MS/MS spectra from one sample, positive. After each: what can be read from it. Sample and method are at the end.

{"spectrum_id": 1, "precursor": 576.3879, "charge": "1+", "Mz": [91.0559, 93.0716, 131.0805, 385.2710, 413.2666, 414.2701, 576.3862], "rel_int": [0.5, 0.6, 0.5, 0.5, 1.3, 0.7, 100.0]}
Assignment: Best ion formula, uncertain: C33H54NO7+. This scan alone may not settle the call. RT 547 s.

{"spectrum_id": 2, "precursor": 399.3566, "charge": "1+", "Mz": [167.0314, 257.0781, 296.2929, 383.9963], "rel_int": [2.3, 2.6, 100.0, 4.9], "assignment": ["", "", "C19H38NO+", ""]}
Assignment: Likely pendecamaine, CCCCCCCCCCCCCCCC(=O)NCCC[N+](C)(C)CC(=O)[O-] or a close isomer (C23H46N2O3, [M+H]+). Class: Carboxylic acids and derivatives. RT 551 s.
Candidates for C23H46N2O3 [M+H]+, with the chance of each: pendecamaine, CCCCCCCCCCCCCCCC(=O)NCCC[N+](C)(C)CC(=O)[O-] 78% | other 22%

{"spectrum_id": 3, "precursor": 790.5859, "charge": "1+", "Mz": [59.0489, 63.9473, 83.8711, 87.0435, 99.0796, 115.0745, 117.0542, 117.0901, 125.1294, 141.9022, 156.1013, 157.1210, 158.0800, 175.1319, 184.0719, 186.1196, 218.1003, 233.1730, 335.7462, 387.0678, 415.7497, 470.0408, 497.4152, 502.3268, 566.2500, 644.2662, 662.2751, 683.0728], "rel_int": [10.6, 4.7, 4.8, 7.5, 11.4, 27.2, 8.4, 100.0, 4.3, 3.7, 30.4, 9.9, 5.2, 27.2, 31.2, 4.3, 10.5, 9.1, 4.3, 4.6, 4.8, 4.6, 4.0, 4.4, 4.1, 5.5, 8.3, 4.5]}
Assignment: Fragments with one fitting formula: 158.0800 C7H12NO3+, 157.1210 C9H17O2+, 156.1013 C8H14NO2+, 117.0901 C6H13O2+, 117.0542 C5H9O3+, 115.0745 C6H11O2+, 99.0796 C6H11O+, 87.0435 C4H7O2+, 59.0489 C3H7O+. RT 563 s.

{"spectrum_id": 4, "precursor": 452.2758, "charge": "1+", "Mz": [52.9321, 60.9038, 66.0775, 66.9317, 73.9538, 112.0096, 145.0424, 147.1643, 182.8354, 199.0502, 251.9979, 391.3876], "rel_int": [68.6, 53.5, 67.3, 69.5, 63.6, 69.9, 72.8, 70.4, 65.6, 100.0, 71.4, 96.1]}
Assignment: Best ion formula, uncertain: C21H43NO7P+. This scan alone may not settle the call. RT 527 s.

{"spectrum_id": 5, "precursor": 627.4299, "charge": "1+", "Mz": [59.0487, 73.0641, 87.0432, 93.0691, 95.0844, 107.0842, 109.1004, 111.0794, 115.0743, 119.0845, 121.0635, 121.0999, 125.0953, 129.0530, 131.0845, 133.0997, 135.0792, 145.0849, 147.1151, 151.0735, 155.0087, 157.1813, 159.1154, 184.0715, 187.1104, 213.1613, 215.1757, 223.8225, 243.7831, 259.1297, 269.2230, 285.2392, 293.2236, 311.2343, 385.2702, 426.3186], "rel_int": [5.4, 61.2, 9.9, 2.4, 4.5, 2.6, 4.5, 2.5, 3.9, 3.4, 3.6, 3.2, 3.3, 2.7, 3.6, 3.3, 3.9, 100.0, 2.7, 2.6, 7.6, 3.5, 3.3, 8.0, 4.0, 3.9, 2.5, 2.3, 2.5, 2.5, 5.7, 4.0, 7.1, 19.5, 7.1, 2.4], "assignment": ["C3H7O+", "C4H9O+", "C4H7O2+", "", "C7H11+", "", "C8H13+", "", "", "", "", "", "", "", "", "", "", "C7H13O3+", "", "", "", "", "", "", "", "", "", "", "", "", "", "", "C22H29+", "C22H31O+", "", ""]}
Assignment: Best ion formula, uncertain: C31H63O12+. Another ion of the same compound would help confirm this. RT 548 s.

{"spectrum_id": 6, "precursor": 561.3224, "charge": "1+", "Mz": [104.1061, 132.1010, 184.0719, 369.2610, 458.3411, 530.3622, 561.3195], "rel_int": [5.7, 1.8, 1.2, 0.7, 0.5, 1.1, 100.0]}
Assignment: Best ion formula, uncertain: C26H50NaO11+. Another ion of the same compound would help confirm this. RT 551 s.

{"spectrum_id": 7, "precursor": 674.5034, "charge": "1+", "Mz": [59.0486, 70.0903, 73.0639, 99.0792, 104.1058, 115.0738, 117.0534, 117.0901, 129.9172, 131.0683, 132.1007, 136.1107, 145.0850, 149.9868, 163.0911, 171.2107, 171.9199, 175.1314, 196.1321, 210.1479, 233.1720, 257.3076, 326.1252, 348.1336, 378.2156, 396.0964, 424.3216, 478.8787, 508.3171, 520.7237, 647.9000, 669.7778, 671.9877], "rel_int": [90.1, 4.6, 15.6, 6.1, 14.6, 15.3, 10.1, 100.0, 4.6, 4.8, 5.1, 7.0, 37.1, 4.9, 5.1, 4.5, 5.2, 28.7, 5.5, 5.9, 10.8, 5.1, 4.7, 5.3, 5.4, 5.4, 4.7, 4.9, 11.4, 4.8, 4.7, 5.1, 4.7], "assignment": ["C3H7O+", "", "C4H9O+", "C6H11O+", "", "C6H11O2+", "C5H9O3+", "C6H13O2+", "", "", "", "", "C7H13O3+", "", "", "", "", "C9H19O3+", "C11H18NO2+", "C12H20NO2+", "", "", "", "", "", "", "", "", "", "", "", "", ""]}
Assignment: [M+NH4]+ of C33H68O12, probably PPG (11), CC(O)COC(C)COC(C)COC(C)COC(C)COC(C)COC(C)COC(C)COC(C)COC(C)COC(C)CO. RT 522 s.
Candidates for C33H68O12 [M+NH4]+, with the chance of each: PPG (11), CC(O)COC(C)COC(C)COC(C)COC(C)COC(C)COC(C)COC(C)COC(C)COC(C)COC(C)CO 76% | other 24%

{"spectrum_id": 8, "precursor": 562.3721, "charge": "1+", "Mz": [86.0957, 104.1061, 105.1093, 132.1010, 133.1047, 178.1063, 562.3699], "rel_int": [2.8, 100.0, 9.9, 34.8, 3.8, 10.5, 41.5], "assignment": ["", "C5H14NO+", "", "C6H14NO2+", "", "C7H16NO4+", "precursor"]}
Assignment: Likely LDGCC 22:6, CCC=CCC=CCC=CCC=CCC=CCC=CCCC(=O)OCC(O)COC(OCC[N+](C)(C)C)C(=O)[O-] or a close isomer (C32H51NO7, [M+H]+). RT 533 s.
Candidates for C32H51NO7 [M+H]+, with the chance of each: LDGCC 22:6, CCC=CCC=CCC=CCC=CCC=CCC=CCCC(=O)OCC(O)COC(OCC[N+](C)(C)C)C(=O)[O-] 80% | other 20%

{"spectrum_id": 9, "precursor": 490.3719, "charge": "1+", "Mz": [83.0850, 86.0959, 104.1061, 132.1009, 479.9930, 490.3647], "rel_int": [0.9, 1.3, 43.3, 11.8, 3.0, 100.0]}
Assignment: Tentative formulas, best first: C26H52NO7+ 0.71. Fragments with one fitting formula: 132.1009 C6H14NO2+, 104.1061 C5H14NO+. Possible markers: 104.1061 (choline). RT 554 s.

{"spectrum_id": 10, "precursor": 405.2985, "charge": "1+", "Mz": [67.0536, 109.0999, 119.0840, 121.0996, 133.1003, 145.0996, 147.1164, 149.1319, 187.1473, 215.1768, 309.2554, 313.1777, 337.2505, 345.2029, 355.2611, 369.2729, 373.2002, 387.1902], "rel_int": [8.0, 9.7, 13.7, 12.1, 14.1, 19.3, 12.5, 13.3, 8.2, 13.7, 100.0, 12.5, 26.5, 12.0, 57.9, 15.3, 15.8, 15.4], "assignment": ["C5H7+", "C8H13+", "C9H11+", "C9H13+", "C10H13+", "C11H13+", "C11H15+", "C11H17+", "C14H19+", "", "C23H33+ loss of C2H8O4", "", "C24H33O+ loss of CH8O3", "", "C24H35O2+ loss of CH6O2", "", "", ""]}
Assignment: Likely methyl (3alpha)-3-hydroxy-12-oxocholan-24-oate, COC(=O)CCC(C)C1CCC2C3CCC4CC(O)CCC4(C)C3CC(=O)C12C or a close isomer (C25H40O4, [M+H]+). RT 570 s.
Candidates for C25H40O4 [M+H]+, with the chance of each: methyl (3alpha)-3-hydroxy-12-oxocholan-24-oate, COC(=O)CCC(C)C1CCC2C3CCC4CC(O)CCC4(C)C3CC(=O)C12C 21% | COC(=O)CCC(C)C1CCC2C3CCC4CCCCC4(C)C3C(O)C(=O)C12C 10% | COC1CCC2(C)C(CCC3C2CC(=O)C2(C)C(C(C)CCC(=O)O)CCC32)C1 8% | other 61%

{"spectrum_id": 11, "precursor": 325.1996, "charge": "1+", "Mz": [181.0485, 209.1160, 237.1108, 238.1142, 251.1268, 251.1472, 269.1367, 293.1741], "rel_int": [2.5, 46.4, 100.0, 2.7, 2.2, 2.5, 16.3, 4.3], "assignment": ["", "C12H17O3+", "C13H17O4+ loss of C5H12O", "", "", "", "C14H21O5+ loss of C4H8", ""]}
Assignment: Ion C18H29O5+, likely [M+H]+ of C18H28O5; structure open. RT 545 s.

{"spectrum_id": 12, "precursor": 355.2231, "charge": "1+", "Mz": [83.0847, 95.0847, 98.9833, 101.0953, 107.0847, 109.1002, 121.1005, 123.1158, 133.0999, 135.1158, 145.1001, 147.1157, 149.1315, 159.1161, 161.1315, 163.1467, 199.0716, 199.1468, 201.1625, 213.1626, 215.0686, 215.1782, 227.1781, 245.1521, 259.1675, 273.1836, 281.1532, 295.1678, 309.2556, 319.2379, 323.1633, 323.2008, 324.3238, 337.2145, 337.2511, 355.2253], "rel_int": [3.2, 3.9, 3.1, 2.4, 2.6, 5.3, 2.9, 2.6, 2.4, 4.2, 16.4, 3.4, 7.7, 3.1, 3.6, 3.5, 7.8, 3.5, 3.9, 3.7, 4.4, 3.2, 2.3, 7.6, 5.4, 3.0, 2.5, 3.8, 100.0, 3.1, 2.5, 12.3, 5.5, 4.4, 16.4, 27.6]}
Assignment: Best ion formula, uncertain: C23H31O3+. RT 569 s.

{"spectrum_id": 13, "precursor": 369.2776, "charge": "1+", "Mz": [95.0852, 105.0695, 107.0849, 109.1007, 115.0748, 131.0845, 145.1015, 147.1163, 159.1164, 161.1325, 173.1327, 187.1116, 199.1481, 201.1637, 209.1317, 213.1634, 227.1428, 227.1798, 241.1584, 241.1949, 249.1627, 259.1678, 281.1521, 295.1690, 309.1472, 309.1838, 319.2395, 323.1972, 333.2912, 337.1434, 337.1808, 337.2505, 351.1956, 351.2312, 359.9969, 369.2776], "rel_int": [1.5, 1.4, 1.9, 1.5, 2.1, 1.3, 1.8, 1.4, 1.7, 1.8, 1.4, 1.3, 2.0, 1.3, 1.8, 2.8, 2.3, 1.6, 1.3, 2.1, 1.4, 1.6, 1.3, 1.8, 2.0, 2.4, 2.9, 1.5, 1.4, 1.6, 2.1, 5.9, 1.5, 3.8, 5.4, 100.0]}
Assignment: Ion C25H37O2+, likely [M+H-2H2O]+ of C25H40O4; structure open. RT 531 s.

{"spectrum_id": 14, "precursor": 443.2627, "charge": "1+", "Mz": [55.0544, 71.0849, 79.0540, 81.0692, 83.0847, 89.0590, 93.0693, 95.0843, 97.1004, 98.9837, 107.0847, 109.1003, 111.0796, 121.1000, 124.9994, 125.0952, 133.1008, 135.0796, 135.1168, 139.1108, 143.1055, 153.0901, 157.0848, 157.1213, 159.1167, 163.1116, 171.1005, 185.1162, 187.0353, 189.1122, 203.1266, 301.1802, 316.2020, 383.2203, 425.3030, 431.9955], "rel_int": [2.4, 2.9, 2.7, 3.3, 8.9, 6.4, 4.5, 2.9, 35.7, 2.3, 19.9, 4.0, 4.1, 3.7, 2.3, 100.0, 2.2, 17.5, 2.4, 4.1, 3.3, 21.2, 3.0, 11.8, 2.3, 2.1, 8.1, 6.2, 3.6, 4.0, 55.5, 2.1, 3.9, 3.1, 2.4, 3.7], "assignment": ["", "", "", "", "C6H11+", "C4H9O2+", "C7H9+", "", "C7H13+", "", "C8H11+", "C8H13+", "C7H11O+", "", "", "C8H13O+", "", "C9H11O+", "", "C9H15O+", "", "C9H13O2+", "", "C9H17O2+", "", "", "C9H15O3+", "C10H17O3+", "", "", "C10H19O4+", "", "", "", "", ""]}
Assignment: Ion C23H39O8+, likely [M+H]+ of C23H38O8; structure open. RT 544 s.

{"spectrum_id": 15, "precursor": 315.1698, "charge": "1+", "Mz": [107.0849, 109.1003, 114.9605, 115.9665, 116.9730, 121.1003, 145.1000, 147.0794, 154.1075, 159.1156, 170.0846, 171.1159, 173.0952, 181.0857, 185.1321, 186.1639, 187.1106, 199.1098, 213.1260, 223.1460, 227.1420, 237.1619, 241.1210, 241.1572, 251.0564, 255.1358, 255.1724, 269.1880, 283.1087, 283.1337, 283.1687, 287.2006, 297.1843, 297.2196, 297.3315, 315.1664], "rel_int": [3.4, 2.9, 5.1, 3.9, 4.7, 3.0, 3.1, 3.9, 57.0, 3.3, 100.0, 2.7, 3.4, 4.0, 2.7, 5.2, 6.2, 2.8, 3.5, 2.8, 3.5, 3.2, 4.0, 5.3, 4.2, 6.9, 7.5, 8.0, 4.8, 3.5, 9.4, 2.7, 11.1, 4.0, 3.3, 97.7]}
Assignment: Likely calcium adduct ion: CaC14H29NO4+. RT 559 s.

{"spectrum_id": 16, "precursor": 249.1840, "charge": "1+", "Mz": [137.0590, 193.1214, 194.1247, 249.1837], "rel_int": [1.3, 33.2, 2.0, 100.0], "assignment": ["", "C12H17O2+ (piece *c1cc(C(C)=O)cc(C(C)(C)C)c1O)", "", "precursor"]}
Assignment: [M+H]+ of C16H24O2, probably 3',5'-Bis(tert-butyl)-4'-hydroxyacetophenone, CC(=O)c1cc(C(C)(C)C)c(O)c(C(C)(C)C)c1. RT 564 s.
Candidates for C16H24O2 [M+H]+, with the chance of each: 3',5'-Bis(tert-butyl)-4'-hydroxyacetophenone, CC(=O)c1cc(C(C)(C)C)c(O)c(C(C)(C)C)c1 86% | 1-(3,5-dibutyl-4-hydroxyphenyl)ethanone, CCCCc1cc(C(C)=O)cc(CCCC)c1O 4% | other 10%

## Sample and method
Source given for the study: environmental samples
Instrument: LTQ Orbitrap Elite
Study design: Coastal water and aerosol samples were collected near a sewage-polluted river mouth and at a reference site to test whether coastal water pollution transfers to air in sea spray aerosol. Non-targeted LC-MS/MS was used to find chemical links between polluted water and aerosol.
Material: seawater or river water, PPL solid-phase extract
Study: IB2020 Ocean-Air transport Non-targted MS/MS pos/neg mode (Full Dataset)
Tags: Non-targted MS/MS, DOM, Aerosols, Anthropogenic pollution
